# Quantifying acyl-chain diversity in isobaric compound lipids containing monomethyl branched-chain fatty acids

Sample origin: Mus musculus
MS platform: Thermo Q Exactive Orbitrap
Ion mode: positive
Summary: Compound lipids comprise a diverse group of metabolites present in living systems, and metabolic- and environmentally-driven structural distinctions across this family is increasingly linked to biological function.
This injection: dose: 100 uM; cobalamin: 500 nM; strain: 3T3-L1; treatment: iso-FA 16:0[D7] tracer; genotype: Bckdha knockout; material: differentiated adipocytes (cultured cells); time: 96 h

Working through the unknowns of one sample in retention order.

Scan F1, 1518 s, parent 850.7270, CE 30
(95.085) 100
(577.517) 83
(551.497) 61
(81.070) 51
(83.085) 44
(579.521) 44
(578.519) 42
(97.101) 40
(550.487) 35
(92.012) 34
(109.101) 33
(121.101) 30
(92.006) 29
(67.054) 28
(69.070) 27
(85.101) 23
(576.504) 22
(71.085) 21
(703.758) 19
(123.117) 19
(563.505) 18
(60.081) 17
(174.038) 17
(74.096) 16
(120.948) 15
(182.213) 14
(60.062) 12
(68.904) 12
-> Fragments with one fitting formula: 123.117 C9H15+, 121.101 C9H13+, 109.101 C8H13+, 97.101 C7H13+, 95.085 C7H11+, 85.101 C6H13+, 83.085 C6H11+, 81.070 C6H9+, 74.096 C4H12N+, 71.085 C5H11+, 69.070 C5H9+, 67.054 C5H7+, 60.081 C3H10N+. No formula scored well. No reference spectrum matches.

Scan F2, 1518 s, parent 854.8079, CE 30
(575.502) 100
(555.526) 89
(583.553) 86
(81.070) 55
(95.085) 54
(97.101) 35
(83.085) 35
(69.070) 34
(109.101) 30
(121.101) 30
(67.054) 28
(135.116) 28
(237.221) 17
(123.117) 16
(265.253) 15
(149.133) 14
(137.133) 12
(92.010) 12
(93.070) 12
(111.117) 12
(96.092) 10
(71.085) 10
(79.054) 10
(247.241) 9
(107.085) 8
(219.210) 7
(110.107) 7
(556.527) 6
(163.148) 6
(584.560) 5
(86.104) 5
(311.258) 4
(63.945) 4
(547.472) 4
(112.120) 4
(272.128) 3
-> Fragments with one fitting formula: 163.148 C12H19+, 137.133 C10H17+, 135.116 C10H15+, 123.117 C9H15+, 121.101 C9H13+, 111.117 C8H15+, 109.101 C8H13+, 107.085 C8H11+, 97.101 C7H13+, 95.085 C7H11+, 93.070 C7H9+, 83.085 C6H11+, 81.070 C6H9+, 79.054 C6H7+, 71.085 C5H11+, 69.070 C5H9+, 67.054 C5H7+. No formula scored well. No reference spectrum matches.

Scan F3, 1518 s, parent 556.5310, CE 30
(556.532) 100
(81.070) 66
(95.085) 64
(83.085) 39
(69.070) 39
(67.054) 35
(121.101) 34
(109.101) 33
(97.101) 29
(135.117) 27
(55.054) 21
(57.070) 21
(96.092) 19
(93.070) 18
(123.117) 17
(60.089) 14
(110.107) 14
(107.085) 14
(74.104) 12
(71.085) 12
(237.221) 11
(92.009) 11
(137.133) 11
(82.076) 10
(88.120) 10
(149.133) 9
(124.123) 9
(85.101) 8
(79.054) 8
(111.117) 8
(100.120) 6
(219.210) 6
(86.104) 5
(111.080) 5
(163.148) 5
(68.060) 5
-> Fragments with one fitting formula: 163.148 C12H19+, 149.133 C11H17+, 135.117 C10H15+, 123.117 C9H15+, 121.101 C9H13+, 111.117 C8H15+, 111.080 C7H11O+, 109.101 C8H13+, 107.085 C8H11+, 97.101 C7H13+, 95.085 C7H11+, 93.070 C7H9+, 85.101 C6H13+, 83.085 C6H11+, 81.070 C6H9+, 79.054 C6H7+, 71.085 C5H11+, 69.070 C5H9+, 67.054 C5H7+, 57.070 C4H9+, 55.054 C4H7+. Candidate ion formulas, none certain: C34H70NO4+ (85% of fragment height). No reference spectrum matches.

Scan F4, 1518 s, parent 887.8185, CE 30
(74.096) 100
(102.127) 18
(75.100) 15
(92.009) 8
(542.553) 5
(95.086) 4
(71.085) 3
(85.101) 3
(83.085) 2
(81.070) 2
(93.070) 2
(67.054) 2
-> Fragments with one fitting formula: 102.127 C6H16N+, 74.096 C4H12N+. No formula scored well. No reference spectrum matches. The spectrum may be mixed.

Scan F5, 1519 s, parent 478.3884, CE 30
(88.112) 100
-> Tentative composition C29H52NO4+. Likely class: Steroids and steroid derivatives. A better scan would help confirm this.
Peaks: 88.112 C5H14N+

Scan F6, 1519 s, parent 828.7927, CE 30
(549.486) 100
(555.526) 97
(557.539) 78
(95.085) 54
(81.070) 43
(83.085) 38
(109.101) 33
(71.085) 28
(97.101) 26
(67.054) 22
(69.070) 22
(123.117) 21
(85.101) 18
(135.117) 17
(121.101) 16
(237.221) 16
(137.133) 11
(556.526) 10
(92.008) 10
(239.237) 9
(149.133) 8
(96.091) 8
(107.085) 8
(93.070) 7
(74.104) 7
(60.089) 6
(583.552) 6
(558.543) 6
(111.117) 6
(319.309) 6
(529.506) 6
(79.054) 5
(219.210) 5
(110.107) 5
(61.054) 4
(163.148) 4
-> Fragments with one fitting formula: 149.133 C11H17+, 137.133 C10H17+, 135.117 C10H15+, 123.117 C9H15+, 121.101 C9H13+, 111.117 C8H15+, 109.101 C8H13+, 107.085 C8H11+, 97.101 C7H13+, 95.085 C7H11+, 93.070 C7H9+, 85.101 C6H13+, 83.085 C6H11+, 81.070 C6H9+, 79.054 C6H7+, 71.085 C5H11+, 69.070 C5H9+, 67.054 C5H7+. No formula scored well. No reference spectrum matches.

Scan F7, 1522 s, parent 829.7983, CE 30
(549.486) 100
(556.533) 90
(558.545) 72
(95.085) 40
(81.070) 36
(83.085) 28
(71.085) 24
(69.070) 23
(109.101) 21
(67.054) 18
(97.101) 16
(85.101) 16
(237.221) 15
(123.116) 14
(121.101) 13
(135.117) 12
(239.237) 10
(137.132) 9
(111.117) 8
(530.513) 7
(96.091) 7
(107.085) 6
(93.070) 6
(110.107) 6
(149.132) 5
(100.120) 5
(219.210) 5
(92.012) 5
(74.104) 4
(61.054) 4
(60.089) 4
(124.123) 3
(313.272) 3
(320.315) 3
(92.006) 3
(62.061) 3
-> Fragments with one fitting formula: 149.132 C11H17+, 137.132 C10H17+, 135.117 C10H15+, 123.116 C9H15+, 121.101 C9H13+, 111.117 C8H15+, 109.101 C8H13+, 107.085 C8H11+, 97.101 C7H13+, 95.085 C7H11+, 93.070 C7H9+, 85.101 C6H13+, 83.085 C6H11+, 81.070 C6H9+, 71.085 C5H11+, 69.070 C5H9+, 67.054 C5H7+. No formula scored well. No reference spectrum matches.

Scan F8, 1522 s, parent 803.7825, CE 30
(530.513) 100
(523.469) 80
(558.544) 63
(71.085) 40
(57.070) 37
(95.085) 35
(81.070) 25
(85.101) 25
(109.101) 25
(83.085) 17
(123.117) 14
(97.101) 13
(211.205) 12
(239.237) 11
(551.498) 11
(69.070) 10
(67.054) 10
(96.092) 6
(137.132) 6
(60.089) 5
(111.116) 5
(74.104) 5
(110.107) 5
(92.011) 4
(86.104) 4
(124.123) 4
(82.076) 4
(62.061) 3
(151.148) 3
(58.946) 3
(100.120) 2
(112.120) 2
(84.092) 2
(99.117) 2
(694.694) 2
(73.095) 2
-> Fragments with one fitting formula: 137.132 C10H17+, 123.117 C9H15+, 111.116 C8H15+, 109.101 C8H13+, 97.101 C7H13+, 95.085 C7H11+, 85.101 C6H13+, 83.085 C6H11+, 81.070 C6H9+, 71.085 C5H11+, 69.070 C5H9+, 67.054 C5H7+, 57.070 C4H9+. No formula scored well. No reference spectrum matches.

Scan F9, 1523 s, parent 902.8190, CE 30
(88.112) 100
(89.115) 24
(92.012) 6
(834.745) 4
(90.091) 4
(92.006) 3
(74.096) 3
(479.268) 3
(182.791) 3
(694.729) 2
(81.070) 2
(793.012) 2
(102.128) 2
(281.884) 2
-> Tentative composition C57H108NO6+. A better scan would help confirm this.

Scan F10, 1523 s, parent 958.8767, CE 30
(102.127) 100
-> Tentative composition C61H116NO6+. A better scan would help confirm this.

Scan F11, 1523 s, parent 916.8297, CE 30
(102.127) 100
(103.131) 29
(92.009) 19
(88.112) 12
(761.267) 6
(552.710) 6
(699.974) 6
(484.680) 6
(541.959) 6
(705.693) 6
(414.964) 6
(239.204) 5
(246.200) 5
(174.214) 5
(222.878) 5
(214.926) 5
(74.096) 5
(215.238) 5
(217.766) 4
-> Tentative composition C58H110NO6+. A better scan would help confirm this.

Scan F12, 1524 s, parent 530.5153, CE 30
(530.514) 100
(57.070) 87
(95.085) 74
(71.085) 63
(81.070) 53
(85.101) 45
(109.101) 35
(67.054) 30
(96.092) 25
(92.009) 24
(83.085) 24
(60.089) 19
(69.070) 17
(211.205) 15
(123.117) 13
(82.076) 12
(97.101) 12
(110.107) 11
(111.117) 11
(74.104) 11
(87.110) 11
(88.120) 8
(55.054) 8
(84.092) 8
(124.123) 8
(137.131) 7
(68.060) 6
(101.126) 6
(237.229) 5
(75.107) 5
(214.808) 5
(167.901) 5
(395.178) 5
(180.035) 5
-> Fragments with one fitting formula: 123.117 C9H15+, 111.117 C8H15+, 109.101 C8H13+, 97.101 C7H13+, 95.085 C7H11+, 85.101 C6H13+, 83.085 C6H11+, 81.070 C6H9+, 71.085 C5H11+, 69.070 C5H9+, 67.054 C5H7+, 57.070 C4H9+, 55.054 C4H7+. Candidate ion formulas, none certain: C32H68NO4+ (73% of fragment height). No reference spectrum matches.

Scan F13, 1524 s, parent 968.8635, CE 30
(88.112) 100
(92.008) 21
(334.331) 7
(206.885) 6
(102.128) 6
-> Tentative composition C62H114NO6+.

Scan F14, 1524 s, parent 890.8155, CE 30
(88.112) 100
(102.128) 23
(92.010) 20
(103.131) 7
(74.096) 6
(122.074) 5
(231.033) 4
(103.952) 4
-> Tentative composition C56H108NO6+.

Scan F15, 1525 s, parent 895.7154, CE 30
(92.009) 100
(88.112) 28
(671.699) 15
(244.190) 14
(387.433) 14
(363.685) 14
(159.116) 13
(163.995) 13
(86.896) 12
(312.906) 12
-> Tentative composition C55H100KO6+. Another ion of the same compound would help confirm this. Some main peaks are unassigned, so the spectrum may be mixed.
